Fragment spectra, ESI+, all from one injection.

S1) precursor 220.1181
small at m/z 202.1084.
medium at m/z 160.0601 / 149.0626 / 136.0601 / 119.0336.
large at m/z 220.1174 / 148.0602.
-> Tentatively Zeatin, CC(=CCNc1nc[nH]c2ncnc1-2)CO (C10H13N5O, [M+H]+). Estimated probability 0.58. It comes off at 0.4 min.
Ranked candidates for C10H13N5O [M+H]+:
- 0.58 Zeatin, CC(=CCNc1nc[nH]c2ncnc1-2)CO
- 0.09 3-ethyl-1-(7H-purin-6-yl)azetidin-3-ol, CCC1(O)CN(c2ncnc3nc[nH]c23)C1
- 0.33 other
Fragment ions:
- 220.1174 C10H14N5O+ precursor
- 202.1084 C10H12N5+ (loss of H2O)
- 160.0601 C7H6N5+ (loss of C3H8O)
- 148.0602 C6H6N5+ (loss of C4H8O)
- 136.0601 C5H6N5+ (loss of C5H8O)
- 119.0336 C5H3N4+

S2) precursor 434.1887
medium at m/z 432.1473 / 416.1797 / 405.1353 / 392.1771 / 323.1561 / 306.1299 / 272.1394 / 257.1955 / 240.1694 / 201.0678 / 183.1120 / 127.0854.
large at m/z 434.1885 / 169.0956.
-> C17H32N5O4S2+; most likely C17H31N5O4S2 as [M+H]+. No structure assigned. Estimated probability 0.82. It comes off at 0.4 min.
Fragment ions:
- 434.1885 C17H32N5O4S2+ precursor
- 392.1771 C15H30N5O3S2+ (loss of C2H2O)
- 323.1561 C12H27N4O2S2+
- 306.1299 C12H24N3O2S2+
- 257.1955 C12H25N4O2+
- 240.1694 C12H22N3O2+
- 183.1120 C9H15N2O2+
- 169.0956 C8H13N2O2+
- 127.0854 C6H11N2O+

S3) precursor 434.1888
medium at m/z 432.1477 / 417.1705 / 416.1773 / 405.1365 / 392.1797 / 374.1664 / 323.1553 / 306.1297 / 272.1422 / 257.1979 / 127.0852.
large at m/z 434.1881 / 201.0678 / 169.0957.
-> C17H32N5O4S2+; most likely C17H31N5O4S2 as [M+H]+. No structure assigned. Estimated probability 0.83. It comes off at 0.4 min.
Fragment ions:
- 434.1881 C17H32N5O4S2+ precursor
- 416.1773 C17H30N5O3S2+ (loss of H2O)
- 374.1664 C15H28N5O2S2+ (loss of C2H4O2)
- 323.1553 C12H27N4O2S2+
- 306.1297 C12H24N3O2S2+
- 169.0957 C8H13N2O2+
- 127.0852 C6H11N2O+

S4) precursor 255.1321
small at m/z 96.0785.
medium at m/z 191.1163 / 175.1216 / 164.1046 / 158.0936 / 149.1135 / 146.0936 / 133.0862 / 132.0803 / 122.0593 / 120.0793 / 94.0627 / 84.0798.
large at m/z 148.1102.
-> C12H19N2O4+; most likely C12H18N2O4 as [M+H]+. No structure assigned. Estimated probability 0.89. It comes off at 0.9 min.
Ranked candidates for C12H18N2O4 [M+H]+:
- 0.30 pyrraline, NC(CCCCn1c(C=O)ccc1CO)C(=O)O
- 0.70 other
Fragment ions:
- 191.1163 C11H15N2O+ (loss of CH2O2 + H2O)
- 175.1216 C11H15N2+ (loss of CH4O4)
- 164.1046 C10H14NO+ (loss of C2H5NO3)
- 158.0936 C11H12N+ (loss of CH7NO4)
- 148.1102 C10H14N+
- 146.0936 C10H12N+
- 132.0803 C9H10N+
- 122.0593 C7H8NO+
- 120.0793 C8H10N+
- 96.0785 C6H10N+
- 94.0627 C6H8N+
- 84.0798 C5H10N+

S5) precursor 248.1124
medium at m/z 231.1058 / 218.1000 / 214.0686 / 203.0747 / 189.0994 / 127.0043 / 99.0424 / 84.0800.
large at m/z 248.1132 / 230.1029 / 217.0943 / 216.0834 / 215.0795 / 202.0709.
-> C11H14N5O2+; most likely C11H13N5O2 as [M+H]+. No structure assigned. Estimated probability 0.76. It comes off at 1.2 min.
Ranked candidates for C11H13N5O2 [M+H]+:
- 0.17 CC(CO)c1cn2c3nc[nH]c3c(=O)n(C)c2n1 (in silico)
- 0.83 other
Fragment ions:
- 248.1132 C11H14N5O2+ precursor
- 230.1029 C11H12N5O+ (loss of H2O)
- 214.0686 C10H8N5O+ (loss of CH6O)
- 202.0709 C9H8N5O+ (loss of C2H6O)
- 99.0424 C5H7O2+
- 84.0800 C5H10N+

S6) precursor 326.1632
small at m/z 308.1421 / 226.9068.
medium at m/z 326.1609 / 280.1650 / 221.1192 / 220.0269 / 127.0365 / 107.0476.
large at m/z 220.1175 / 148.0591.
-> Tentative formulas, best first: C13H28NO6S+ (score 0.23, explains 81%). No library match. It comes off at 2.5 min.

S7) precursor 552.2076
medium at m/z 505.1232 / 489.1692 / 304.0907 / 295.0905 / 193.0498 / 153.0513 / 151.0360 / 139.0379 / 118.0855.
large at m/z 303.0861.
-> Ion formula probably C26H34NO12+. Estimated probability 0.83. It comes off at 2.6 min.
Fragment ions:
- 489.1692 C25H29O10+ (loss of CH5NO2)
- 139.0379 C7H7O3+

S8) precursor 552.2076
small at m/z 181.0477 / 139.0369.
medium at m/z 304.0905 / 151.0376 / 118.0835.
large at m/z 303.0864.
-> Ion formula probably C26H34NO12+. Estimated probability 0.83. It comes off at 2.7 min.
Fragment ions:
- 181.0477 C9H9O4+
- 151.0376 C8H7O3+
- 139.0369 C7H7O3+

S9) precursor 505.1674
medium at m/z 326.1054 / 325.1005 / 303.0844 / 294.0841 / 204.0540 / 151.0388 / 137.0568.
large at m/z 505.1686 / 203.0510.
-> Likely Hovetrichoside A, COc1cc(C(CO)C(OC2OC(CO)C(O)C(O)C2O)c2ccc(O)c(OC)c2)ccc1O or a close isomer (C23H30O11, [M+Na]+). Estimated probability 0.89. It comes off at 2.8 min.
Ranked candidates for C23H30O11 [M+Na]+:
- 0.35 Hovetrichoside A, COc1cc(C(CO)C(OC2OC(CO)C(O)C(O)C2O)c2ccc(O)c(OC)c2)ccc1O
- 0.65 other
Fragment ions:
- 505.1686 C23H30NaO11+ precursor
- 325.1005 C17H18NaO5+
- 303.0844 C16H15O6+
- 203.0510 C6H12NaO6+
- 151.0388 C8H7O3+
- 137.0568 C6H10NaO2+

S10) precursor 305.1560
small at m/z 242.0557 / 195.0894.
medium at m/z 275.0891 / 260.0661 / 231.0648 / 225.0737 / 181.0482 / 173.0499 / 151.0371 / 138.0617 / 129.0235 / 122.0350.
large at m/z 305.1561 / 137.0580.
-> Ion formula probably C12H26NaO7+. Another ion of the same compound would help confirm this. It comes off at 2.8 min.

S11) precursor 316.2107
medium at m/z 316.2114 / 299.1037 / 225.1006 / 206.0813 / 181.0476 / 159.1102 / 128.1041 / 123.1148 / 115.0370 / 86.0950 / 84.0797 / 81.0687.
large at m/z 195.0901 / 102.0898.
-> C16H30NO5+; most likely C16H29NO5 as [M+H]+. No structure assigned. A better scan would help confirm this. Estimated probability 0.84. It comes off at 2.9 min.
Ranked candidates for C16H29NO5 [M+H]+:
- 0.09 COC(=O)CCC(=O)OCCN1C(C)(C)CC(O)CC1(C)C
- 0.03 CC1(C)CC(OC(=O)CCCC(=O)O)CC(C)(C)N1CCO (in silico)
- 0.88 other
Fragment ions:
- 316.2114 C16H30NO5+ precursor
- 123.1148 C9H15+
- 115.0370 C5H7O3+
- 102.0898 C5H12NO+
- 86.0950 C5H12N+
- 84.0797 C5H10N+
- 81.0687 C6H9+

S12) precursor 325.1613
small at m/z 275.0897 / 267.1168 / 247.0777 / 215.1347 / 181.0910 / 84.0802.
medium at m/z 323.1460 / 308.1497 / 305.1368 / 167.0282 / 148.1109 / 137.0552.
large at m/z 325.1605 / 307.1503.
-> Fragments with one fitting formula: 148.1109 C10H14N+, 84.0802 C5H10N+. Formula: undetermined. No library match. It comes off at 3.3 min.

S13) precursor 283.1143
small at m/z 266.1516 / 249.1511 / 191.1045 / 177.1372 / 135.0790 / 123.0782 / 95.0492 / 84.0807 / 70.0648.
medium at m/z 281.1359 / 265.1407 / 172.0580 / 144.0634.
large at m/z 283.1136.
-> Fragments with one fitting formula: 95.0492 C6H7O+, 84.0807 C5H10N+, 70.0648 C4H8N+. Often a marker: 70.0648 (proline immonium); isomers are possible. Formula: undetermined. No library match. It comes off at 3.3 min.

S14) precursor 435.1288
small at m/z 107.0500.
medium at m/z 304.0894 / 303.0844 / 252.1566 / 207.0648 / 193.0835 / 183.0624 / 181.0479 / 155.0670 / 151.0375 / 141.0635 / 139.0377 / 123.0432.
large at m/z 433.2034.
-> Composition C21H23O10+; not identified further. A better scan would help confirm this. Much of the strong signal is not assigned to this ion. It comes off at 3.3 min.

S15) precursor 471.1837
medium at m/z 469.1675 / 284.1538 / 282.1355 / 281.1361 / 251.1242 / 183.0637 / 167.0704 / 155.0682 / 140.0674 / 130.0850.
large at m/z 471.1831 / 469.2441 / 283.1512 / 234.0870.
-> Formula: undetermined. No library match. It comes off at 3.4 min.

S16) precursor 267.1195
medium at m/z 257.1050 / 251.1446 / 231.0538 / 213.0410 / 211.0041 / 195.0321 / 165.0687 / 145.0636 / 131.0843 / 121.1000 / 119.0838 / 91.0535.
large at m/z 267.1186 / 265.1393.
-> Fragments with one fitting formula: 131.0843 C10H11+, 121.1000 C9H13+, 91.0535 C7H7+. Often a marker: 91.0535 (benzyl or tropylium); isomers are possible. Formula: undetermined. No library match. It comes off at 3.5 min.

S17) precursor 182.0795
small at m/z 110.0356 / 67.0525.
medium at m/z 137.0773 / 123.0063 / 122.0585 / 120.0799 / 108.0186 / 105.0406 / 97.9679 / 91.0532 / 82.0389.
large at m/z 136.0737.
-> C9H12NO3+; most likely C9H11NO3 as [M+H]+. No structure assigned. Estimated probability 0.88. It comes off at 3.7 min.
Ranked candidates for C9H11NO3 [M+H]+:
- 0.24 3-Hydroxyphenylalanine, NC(Cc1cccc(O)c1)C(=O)O
- 0.76 other
Fragment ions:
- 136.0737 C8H10NO+ (loss of CH2O2)
- 122.0585 C7H8NO+ (loss of C2H4O2)
- 120.0799 C8H10N+ (loss of CH2O3)
- 91.0532 C7H7+ (loss of C2H5NO3)
- 67.0525 C5H7+

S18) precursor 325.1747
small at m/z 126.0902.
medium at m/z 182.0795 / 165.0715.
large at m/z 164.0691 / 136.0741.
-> Ion formula probably C16H25N2O5+. The call may need more than this one scan. Estimated probability 0.64. It comes off at 3.7 min.
Fragment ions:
- 182.0795 C9H12NO3+
- 164.0691 C9H10NO2+
- 136.0741 C8H10NO+
- 126.0902 C7H12NO+

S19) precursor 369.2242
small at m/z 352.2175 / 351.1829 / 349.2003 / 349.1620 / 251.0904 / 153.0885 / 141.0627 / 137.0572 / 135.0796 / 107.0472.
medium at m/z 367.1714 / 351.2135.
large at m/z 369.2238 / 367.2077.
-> C18H34NaO6+; most likely C18H34O6 as [M+Na]+. No structure assigned. It comes off at 3.8 min.

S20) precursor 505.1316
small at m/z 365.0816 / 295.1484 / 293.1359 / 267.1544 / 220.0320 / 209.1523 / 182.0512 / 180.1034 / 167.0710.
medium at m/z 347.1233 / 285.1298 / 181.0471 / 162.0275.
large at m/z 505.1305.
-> Ion formula probably C22H26NaO12+. Estimated probability 0.59. It comes off at 3.9 min.
Ranked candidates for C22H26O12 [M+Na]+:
- 0.23 4-Hydroxy-2-methoxyphenol 1-O-(6-O-syringoyl)glucoside, COc1cc(O)ccc1OC1OC(COC(=O)c2cc(OC)c(O)c(OC)c2)C(O)C(O)C1O
- 0.13 COc1ccc(O)c(OC)c1C(=O)OCc1cccc(O)c1OC1OC(CO)C(O)C(O)C1O
- 0.13 COc1cc(OC2OC(COC(=O)c3cc(OC)c(O)c(OC)c3)C(O)C(O)C2O)ccc1O
- 0.51 other
Fragment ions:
- 505.1305 C22H26NaO12+ precursor
- 347.1233 C20H20NaO4+
- 209.1523 C13H21O2+

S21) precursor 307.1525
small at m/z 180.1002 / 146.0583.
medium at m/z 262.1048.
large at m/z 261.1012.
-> Ion formula probably C15H24NaO5+. A better scan would help confirm this. Much of the strong signal is not assigned to this ion. It comes off at 3.9 min.

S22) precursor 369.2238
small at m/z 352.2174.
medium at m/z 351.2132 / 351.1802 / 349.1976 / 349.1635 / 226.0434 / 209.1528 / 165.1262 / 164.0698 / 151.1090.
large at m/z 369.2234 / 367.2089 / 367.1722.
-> C18H34NaO6+; most likely C18H34O6 as [M+Na]+. No structure assigned. It comes off at 4.0 min.

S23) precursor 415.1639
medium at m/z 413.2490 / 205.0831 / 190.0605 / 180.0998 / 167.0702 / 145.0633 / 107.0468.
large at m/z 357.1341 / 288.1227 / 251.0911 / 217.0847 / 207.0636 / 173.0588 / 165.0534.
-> Reads as metal adduct ion. A better scan would help confirm this. Estimated probability 0.79. It comes off at 4.1 min.

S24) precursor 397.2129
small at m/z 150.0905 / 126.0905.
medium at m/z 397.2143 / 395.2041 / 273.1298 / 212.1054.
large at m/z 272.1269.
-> Ion formula probably C23H29N2O4+. Estimated probability 0.67. It comes off at 4.1 min.
Fragment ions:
- 272.1269 C16H18NO3+
- 212.1054 C14H14NO+
- 150.0905 C9H12NO+
- 126.0905 C7H12NO+

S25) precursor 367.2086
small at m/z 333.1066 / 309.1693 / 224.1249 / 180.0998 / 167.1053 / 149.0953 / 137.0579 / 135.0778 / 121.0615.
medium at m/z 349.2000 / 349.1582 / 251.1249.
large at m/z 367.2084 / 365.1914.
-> Ion formula probably C18H32NaO6+. A better scan would help confirm this. It comes off at 4.2 min.

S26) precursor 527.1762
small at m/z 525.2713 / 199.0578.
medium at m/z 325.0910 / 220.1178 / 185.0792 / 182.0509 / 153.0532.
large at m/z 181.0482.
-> [M+H]+ of C24H30O13; a weak lead is COc1cc(C(=O)OCC2OC(Oc3cc(OC)c(OC)c(OC)c3)C(O)C(O)C2O)cc(OC)c1O or something close to it. Estimated probability 0.53. It comes off at 4.3 min.
Ranked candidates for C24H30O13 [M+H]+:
- 0.12 COc1cc(C(=O)OCC2OC(Oc3cc(OC)c(OC)c(OC)c3)C(O)C(O)C2O)cc(OC)c1O
- 0.04 COc1cc(OC)c(OC2OC(COC(=O)c3cc(OC)c(O)c(OC)c3)C(O)C(O)C2O)c(OC)c1 (in silico)
- 0.84 other
Fragment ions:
- 325.0910 C15H17O8+
- 199.0578 C9H11O5+
- 185.0792 C9H13O4+
- 181.0482 C9H9O4+
- 153.0532 C8H9O3+

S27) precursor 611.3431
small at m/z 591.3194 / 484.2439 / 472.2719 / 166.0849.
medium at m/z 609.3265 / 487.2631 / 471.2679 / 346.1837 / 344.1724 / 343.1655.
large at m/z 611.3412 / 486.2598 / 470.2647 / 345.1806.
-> Ion formula probably C33H47N4O7+. Estimated probability 0.64. It comes off at 4.3 min.
Fragment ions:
- 611.3412 C33H47N4O7+ precursor
- 344.1724 C22H22N3O+
- 343.1655 C24H23O2+
- 166.0849 C9H12NO2+

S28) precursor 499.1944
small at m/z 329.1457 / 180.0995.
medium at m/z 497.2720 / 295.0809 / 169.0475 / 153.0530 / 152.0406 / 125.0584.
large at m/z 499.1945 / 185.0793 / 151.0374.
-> C25H32NaO9+; most likely C25H32O9 as [M+Na]+. No structure assigned. Another ion of the same compound would help confirm this. Estimated probability 0.90. It comes off at 4.3 min.
Fragment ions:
- 499.1945 C25H32NaO9+ precursor
- 329.1457 C21H22NaO2+
- 295.0809 C14H15O7+
- 185.0793 C9H13O4+
- 169.0475 C8H9O4+
- 153.0530 C8H9O3+
- 151.0374 C8H7O3+
- 125.0584 C7H9O2+

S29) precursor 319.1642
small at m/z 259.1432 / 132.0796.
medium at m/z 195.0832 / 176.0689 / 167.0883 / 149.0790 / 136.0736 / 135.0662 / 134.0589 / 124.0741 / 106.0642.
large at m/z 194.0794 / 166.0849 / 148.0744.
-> C17H23N2O4+; most likely C17H22N2O4 as [M+H]+. No structure assigned. Estimated probability 0.87. It comes off at 4.4 min.
Fragment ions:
- 259.1432 C15H19N2O2+ (loss of C2H4O2)
- 194.0794 C10H12NO3+
- 176.0689 C10H10NO2+
- 166.0849 C9H12NO2+
- 148.0744 C9H10NO+
- 136.0736 C8H10NO+
- 134.0589 C8H8NO+
- 132.0796 C9H10N+
- 124.0741 C7H10NO+
- 106.0642 C7H8N+

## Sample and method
Sample origin: Homo sapiens
Acquired on: maXis
Preparation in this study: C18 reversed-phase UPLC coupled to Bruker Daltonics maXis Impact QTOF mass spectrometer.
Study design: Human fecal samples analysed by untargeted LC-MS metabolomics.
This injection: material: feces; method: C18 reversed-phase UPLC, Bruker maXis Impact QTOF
Title: ONR - Human- QTOF
Repository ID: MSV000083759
